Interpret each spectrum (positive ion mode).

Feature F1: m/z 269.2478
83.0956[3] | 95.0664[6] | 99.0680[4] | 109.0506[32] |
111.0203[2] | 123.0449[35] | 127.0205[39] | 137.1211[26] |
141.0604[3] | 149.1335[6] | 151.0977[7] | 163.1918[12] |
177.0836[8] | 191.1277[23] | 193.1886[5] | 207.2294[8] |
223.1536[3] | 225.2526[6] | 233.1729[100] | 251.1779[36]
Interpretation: The ion is C17H33O2+. This scan alone may not settle the call. Much of the strong signal is not assigned to this ion. Retention 12.7 min.

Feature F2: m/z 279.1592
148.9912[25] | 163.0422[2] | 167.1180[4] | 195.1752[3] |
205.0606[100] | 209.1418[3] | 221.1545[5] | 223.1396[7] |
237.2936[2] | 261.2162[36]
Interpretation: The ion is C16H23O4+. This scan alone may not settle the call. Much of the strong signal is not assigned to this ion. Retention 12.8 min.

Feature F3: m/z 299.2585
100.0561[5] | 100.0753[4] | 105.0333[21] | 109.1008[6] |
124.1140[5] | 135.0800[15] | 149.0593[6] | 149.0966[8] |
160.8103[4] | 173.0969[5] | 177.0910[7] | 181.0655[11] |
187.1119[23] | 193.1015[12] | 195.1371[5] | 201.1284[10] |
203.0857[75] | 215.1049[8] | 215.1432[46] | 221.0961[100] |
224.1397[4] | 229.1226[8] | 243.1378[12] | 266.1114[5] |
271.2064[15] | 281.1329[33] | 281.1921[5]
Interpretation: Tentative composition C18H35O3+. Another ion of the same compound would help confirm this. Much of the strong signal is not assigned to this ion. Retention 13.0 min.

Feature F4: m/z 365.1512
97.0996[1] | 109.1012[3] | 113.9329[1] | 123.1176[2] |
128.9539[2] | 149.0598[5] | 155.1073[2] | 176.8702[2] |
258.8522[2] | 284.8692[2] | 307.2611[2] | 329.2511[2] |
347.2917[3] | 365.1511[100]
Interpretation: Small ions: 155.1073 C9H15O2+, 109.1012 C8H13+. Retention 12.8 min.

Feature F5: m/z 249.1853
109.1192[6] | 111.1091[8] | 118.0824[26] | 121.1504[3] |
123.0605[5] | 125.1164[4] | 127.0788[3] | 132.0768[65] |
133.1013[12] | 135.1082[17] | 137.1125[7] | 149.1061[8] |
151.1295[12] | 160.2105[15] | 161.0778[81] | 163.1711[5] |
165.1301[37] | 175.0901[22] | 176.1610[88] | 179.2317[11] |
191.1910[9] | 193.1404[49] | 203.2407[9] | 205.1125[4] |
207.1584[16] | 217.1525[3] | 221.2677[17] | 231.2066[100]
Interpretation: The ion is C16H25O2+. This scan alone may not settle the call. Much of the strong signal is not assigned to this ion. Retention 13.0 min.

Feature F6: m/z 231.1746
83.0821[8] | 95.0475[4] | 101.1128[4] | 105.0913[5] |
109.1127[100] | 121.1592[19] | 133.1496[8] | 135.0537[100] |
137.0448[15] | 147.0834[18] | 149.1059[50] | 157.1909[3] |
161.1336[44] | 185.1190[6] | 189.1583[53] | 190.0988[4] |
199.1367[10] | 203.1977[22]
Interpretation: The ion is C16H23O+. This scan alone may not settle the call. Much of the strong signal is not assigned to this ion. Retention 12.6 min.

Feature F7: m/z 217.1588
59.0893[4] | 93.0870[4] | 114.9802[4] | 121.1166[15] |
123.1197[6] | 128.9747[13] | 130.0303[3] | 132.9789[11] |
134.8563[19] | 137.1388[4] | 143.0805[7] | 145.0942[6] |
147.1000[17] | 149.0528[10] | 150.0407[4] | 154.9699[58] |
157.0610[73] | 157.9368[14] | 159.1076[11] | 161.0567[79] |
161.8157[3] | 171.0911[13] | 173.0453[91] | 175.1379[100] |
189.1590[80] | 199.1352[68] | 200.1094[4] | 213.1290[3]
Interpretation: The ion is C15H21O+. This scan alone may not settle the call. Much of the strong signal is not assigned to this ion. Retention 12.5 min.

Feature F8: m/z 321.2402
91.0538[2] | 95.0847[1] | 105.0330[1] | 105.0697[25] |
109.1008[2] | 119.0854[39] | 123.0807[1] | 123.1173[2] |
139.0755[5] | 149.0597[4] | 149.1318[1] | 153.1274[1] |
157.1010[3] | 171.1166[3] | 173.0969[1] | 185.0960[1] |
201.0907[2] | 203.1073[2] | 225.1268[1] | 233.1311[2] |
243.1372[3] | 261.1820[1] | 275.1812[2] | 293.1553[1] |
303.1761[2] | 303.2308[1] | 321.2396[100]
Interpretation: Tentative composition C18H34NaO3+. (p = 0.51). Retention 13.0 min.
Peak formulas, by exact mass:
  91.0538 C7H7+
  105.0697 C8H9+
  109.1008 C8H13+
  119.0854 C9H11+
  123.1173 C9H15+
  139.0755 C8H11O2+
  321.2396 C18H34NaO3+ (precursor)

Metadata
Organism: Homo sapiens
Mass spectrometer: LTQ Orbitrap Velos
This injection: treatment: icMERS-CoV infection; time: 36 h; method: lipidomics LC-MS/MS, positive mode, HSS T3, LTQ Orbitrap Velos; material: primary lung fibroblasts
Data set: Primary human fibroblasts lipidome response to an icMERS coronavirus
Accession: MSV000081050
